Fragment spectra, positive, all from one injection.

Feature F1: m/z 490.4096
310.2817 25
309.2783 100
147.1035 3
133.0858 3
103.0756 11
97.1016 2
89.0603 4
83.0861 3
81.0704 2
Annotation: Ion formula probably C27H56NO6+. Some main peaks are unassigned, so the spectrum may be mixed. RT 9.0 min.

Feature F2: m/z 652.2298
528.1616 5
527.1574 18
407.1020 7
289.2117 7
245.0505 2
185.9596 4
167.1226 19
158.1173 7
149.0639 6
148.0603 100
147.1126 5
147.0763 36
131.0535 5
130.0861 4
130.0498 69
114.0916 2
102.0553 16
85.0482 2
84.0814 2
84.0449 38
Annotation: By mass alone: 147.1126 C6H15N2O2+, 147.0763 C5H11N2O3+, 130.0498 C5H8NO3+, 102.0553 C4H8NO2+, 84.0449 C4H6NO+. Commonly read as 84.0449 (glutamate or glutamine fragment), though other structures fit. No confident formula. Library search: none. RT 0.3 min.

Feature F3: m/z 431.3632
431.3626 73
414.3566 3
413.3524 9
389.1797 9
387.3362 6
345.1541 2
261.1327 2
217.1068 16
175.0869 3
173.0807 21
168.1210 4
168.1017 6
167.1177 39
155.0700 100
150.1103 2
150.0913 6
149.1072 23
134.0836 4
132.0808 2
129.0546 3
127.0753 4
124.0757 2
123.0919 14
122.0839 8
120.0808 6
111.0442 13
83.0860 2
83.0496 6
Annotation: Ion C27H47N2O2+, likely [M+H]+ of C27H46N2O2; structure open. RT 7.9 min.

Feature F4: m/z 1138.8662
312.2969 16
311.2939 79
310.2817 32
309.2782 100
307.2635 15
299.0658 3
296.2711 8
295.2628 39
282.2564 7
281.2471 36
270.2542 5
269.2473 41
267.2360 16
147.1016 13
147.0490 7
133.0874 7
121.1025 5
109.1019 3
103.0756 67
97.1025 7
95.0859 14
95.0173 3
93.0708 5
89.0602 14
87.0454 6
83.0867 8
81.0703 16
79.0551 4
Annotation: By mass alone: 97.1025 C7H13+, 95.0859 C7H11+, 89.0602 C4H9O2+, 87.0454 C4H7O2+, 83.0867 C6H11+, 81.0703 C6H9+. No confident formula. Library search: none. RT 10.7 min.

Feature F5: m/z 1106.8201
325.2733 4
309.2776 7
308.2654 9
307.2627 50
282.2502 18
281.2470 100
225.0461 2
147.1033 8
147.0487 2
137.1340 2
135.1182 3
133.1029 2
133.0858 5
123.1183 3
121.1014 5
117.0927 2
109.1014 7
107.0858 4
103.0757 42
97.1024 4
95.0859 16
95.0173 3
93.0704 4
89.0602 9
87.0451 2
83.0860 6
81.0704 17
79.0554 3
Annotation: By mass alone: 121.1014 C9H13+, 109.1014 C8H13+, 95.0859 C7H11+, 89.0602 C4H9O2+, 83.0860 C6H11+, 81.0704 C6H9+. No confident formula. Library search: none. RT 10.5 min.

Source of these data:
Organism or sample type: Homo sapiens
Instrument: Q Exactive
Study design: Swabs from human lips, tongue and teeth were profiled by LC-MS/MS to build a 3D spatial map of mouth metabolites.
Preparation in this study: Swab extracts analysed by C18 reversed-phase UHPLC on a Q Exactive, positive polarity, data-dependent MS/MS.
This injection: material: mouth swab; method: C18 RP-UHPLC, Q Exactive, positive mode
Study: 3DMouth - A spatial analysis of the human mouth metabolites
Tags: Human, Swab, Mouth, Teeth
Repository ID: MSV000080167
